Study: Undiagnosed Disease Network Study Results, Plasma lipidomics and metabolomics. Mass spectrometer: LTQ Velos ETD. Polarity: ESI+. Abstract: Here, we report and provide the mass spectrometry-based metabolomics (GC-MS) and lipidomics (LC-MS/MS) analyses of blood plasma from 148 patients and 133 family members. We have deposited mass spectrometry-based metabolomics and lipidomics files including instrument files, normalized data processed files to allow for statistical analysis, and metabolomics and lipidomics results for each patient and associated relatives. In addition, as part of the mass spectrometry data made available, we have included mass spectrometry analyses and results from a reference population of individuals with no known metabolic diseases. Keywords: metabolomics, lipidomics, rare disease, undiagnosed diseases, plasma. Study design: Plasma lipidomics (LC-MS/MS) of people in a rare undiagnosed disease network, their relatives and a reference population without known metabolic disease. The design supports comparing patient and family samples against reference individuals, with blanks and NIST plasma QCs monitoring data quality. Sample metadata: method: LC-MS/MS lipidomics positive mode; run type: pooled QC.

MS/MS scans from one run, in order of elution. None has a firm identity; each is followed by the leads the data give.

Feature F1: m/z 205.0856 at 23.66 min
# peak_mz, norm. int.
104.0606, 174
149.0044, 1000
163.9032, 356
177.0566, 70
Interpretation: Ion formula probably C12H13O3+. A better scan would help confirm this. Much of the strong signal is not assigned to this ion.

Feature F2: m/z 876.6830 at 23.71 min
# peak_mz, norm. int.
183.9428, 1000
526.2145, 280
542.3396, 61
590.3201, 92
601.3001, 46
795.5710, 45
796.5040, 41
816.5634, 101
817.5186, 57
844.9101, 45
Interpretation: Ion formula probably C52H95NO7P+. A better scan would help confirm this. Much of the strong signal is not assigned to this ion.

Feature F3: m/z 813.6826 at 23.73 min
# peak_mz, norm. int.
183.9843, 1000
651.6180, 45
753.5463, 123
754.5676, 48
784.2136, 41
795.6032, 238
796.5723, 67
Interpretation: Ion formula probably C47H94N2O6P+. A better scan would help confirm this. Much of the strong signal is not assigned to this ion.

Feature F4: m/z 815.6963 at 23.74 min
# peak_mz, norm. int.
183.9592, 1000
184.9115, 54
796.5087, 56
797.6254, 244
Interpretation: Composition C47H96N2O6P+; not identified further. Much of the strong signal is not assigned to this ion.

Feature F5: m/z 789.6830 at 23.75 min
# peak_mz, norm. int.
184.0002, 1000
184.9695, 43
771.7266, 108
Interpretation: A weak lead: SM 40:0;O2, C45H93N2O6P, [M+H]+. Estimated probability 0.63.
Assigned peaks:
  184.0002 C3H7NO6P+

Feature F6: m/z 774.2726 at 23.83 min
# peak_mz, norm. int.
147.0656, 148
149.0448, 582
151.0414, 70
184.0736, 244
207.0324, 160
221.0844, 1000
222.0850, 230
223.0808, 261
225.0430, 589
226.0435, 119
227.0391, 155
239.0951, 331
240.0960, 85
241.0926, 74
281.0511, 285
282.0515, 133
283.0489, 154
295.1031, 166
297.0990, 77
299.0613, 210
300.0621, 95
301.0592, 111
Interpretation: Low-mass fragments fit 149.0448 C5H9O5+. Formula: undetermined. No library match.

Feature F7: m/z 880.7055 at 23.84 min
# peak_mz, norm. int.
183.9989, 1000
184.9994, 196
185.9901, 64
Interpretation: Ion formula probably C52H97NO7P+. What was isolated is the M+2 isotope of that ion.

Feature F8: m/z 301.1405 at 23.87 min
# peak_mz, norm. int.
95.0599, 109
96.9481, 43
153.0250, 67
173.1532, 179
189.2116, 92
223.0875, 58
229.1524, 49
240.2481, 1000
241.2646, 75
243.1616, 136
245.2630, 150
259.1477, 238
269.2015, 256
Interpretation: Composition C16H22NaO4+; not identified further. This ion alone may not settle the call.

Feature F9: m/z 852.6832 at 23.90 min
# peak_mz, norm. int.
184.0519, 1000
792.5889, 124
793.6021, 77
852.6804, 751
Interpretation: Probably PC O-42:4, C50H94NO7P, as [M+H]+. A better scan would help confirm this. Estimated probability 0.75.

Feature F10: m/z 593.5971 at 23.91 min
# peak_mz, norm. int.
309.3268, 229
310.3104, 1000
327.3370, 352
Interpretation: [M+H]+ of C38H76N2O2; probably CCCCCCCCCCCCCCCCCC(=O)NCCNC(=O)CCCCCCCCCCCCCCCCC or a near isomer. Likely class: Fatty Acyls. Estimated probability 0.75.
Assigned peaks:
  309.3268 C20H41N2+
  310.3104 C20H40NO+
  327.3370 C20H43N2O+
Possible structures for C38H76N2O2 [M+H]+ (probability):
  CCCCCCCCCCCCCCCCCC(=O)NCCNC(=O)CCCCCCCCCCCCCCCCC 75%
  other 25%

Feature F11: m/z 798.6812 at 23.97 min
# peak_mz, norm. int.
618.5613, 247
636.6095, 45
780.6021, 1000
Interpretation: Composition C47H92NO8+; not identified further. A better scan would help confirm this.

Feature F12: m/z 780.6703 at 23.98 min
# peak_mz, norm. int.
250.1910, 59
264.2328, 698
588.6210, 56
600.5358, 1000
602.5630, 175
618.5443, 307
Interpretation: Composition C47H90NO7+; not identified further. Likely class: Sphingolipids. A better scan would help confirm this. Estimated probability 0.98.
Assigned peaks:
  264.2328 C17H30NO+
  602.5630 C40H74O3+•
  618.5443 C39H72NO4+

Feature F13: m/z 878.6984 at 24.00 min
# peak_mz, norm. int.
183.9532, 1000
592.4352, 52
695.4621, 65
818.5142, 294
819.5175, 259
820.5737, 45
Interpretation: Ion formula probably C52H97NO7P+. A better scan would help confirm this. Much of the strong signal is not assigned to this ion.

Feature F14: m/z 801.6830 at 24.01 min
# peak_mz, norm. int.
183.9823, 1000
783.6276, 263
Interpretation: Ion formula probably C46H94N2O6P+. Much of the strong signal is not assigned to this ion.

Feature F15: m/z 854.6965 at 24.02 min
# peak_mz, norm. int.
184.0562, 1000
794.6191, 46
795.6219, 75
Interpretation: Ion formula probably C50H97NO7P+. A better scan would help confirm this.

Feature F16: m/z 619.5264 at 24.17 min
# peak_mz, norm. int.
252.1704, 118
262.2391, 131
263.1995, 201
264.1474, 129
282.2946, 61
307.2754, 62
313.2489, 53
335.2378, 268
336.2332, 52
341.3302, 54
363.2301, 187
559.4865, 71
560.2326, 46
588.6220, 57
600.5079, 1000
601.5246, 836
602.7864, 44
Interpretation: Ion formula probably C37H72NaO5+. This ion alone may not settle the call.

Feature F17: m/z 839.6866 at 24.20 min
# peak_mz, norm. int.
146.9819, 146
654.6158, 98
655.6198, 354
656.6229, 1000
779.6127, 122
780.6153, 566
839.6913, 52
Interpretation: A weak lead: SM 42:1;O2, C47H95N2O6P, [M+Na]+. What was isolated is the M+2 isotope of that ion. Estimated probability 0.68.

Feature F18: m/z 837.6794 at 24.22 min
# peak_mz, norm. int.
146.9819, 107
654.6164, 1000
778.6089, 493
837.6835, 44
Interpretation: Probably SM 42:1;O2, C47H95N2O6P, as [M+Na]+. Estimated probability 0.83.
Assigned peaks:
  146.9819 C2H5NaO4P+
  778.6089 C44H86NNaO6P+
  837.6835 C47H95N2NaO6P+ (precursor)

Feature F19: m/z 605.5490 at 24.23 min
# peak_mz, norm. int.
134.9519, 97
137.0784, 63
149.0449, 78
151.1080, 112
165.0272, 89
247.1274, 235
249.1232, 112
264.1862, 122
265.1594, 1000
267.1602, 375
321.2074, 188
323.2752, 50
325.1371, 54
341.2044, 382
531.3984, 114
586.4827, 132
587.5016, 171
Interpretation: Ion formula probably C39H73O4+.

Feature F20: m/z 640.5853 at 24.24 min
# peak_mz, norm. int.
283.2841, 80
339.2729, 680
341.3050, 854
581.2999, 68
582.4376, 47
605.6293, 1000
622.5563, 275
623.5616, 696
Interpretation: Ion formula probably C39H78NO5+.

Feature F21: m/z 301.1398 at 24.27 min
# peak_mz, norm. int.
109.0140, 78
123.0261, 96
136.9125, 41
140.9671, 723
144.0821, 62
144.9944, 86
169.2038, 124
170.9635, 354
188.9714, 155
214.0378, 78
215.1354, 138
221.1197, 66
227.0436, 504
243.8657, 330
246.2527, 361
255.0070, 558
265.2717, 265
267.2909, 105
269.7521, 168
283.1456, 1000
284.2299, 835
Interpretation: Ion formula probably C16H22NaO4+. This ion alone may not settle the call.

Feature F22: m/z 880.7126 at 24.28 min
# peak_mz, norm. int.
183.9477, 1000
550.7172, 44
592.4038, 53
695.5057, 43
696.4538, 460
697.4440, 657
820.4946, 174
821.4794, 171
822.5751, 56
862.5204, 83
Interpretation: Composition C52H99NO7P+; not identified further. A better scan would help confirm this. Much of the strong signal is not assigned to this ion.
